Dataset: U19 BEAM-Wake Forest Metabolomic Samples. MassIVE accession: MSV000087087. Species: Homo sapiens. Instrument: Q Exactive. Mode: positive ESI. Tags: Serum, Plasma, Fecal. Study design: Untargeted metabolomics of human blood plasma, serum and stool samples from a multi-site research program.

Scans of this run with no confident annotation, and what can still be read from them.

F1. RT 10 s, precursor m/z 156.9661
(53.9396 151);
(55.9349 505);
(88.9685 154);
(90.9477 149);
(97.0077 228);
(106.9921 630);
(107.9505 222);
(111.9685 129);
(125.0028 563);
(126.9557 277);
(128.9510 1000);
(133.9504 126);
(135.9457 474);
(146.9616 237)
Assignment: Likely inorganic or metal-containing ion. Estimated probability 0.80.

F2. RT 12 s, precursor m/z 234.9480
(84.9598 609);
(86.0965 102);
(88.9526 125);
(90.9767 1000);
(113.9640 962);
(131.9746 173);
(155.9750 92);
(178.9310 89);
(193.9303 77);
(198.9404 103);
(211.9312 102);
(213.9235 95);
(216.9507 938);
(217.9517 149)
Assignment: Likely inorganic or metal-containing ion. Estimated probability 0.80.

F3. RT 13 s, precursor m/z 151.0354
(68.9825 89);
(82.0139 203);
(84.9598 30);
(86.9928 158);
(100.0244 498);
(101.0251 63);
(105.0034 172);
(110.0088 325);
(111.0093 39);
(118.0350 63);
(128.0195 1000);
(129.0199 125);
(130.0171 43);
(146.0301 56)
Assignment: Probably not a sample metabolite as such: magnesium adduct ion, MgC5H7N2O2+. Estimated probability 0.79.
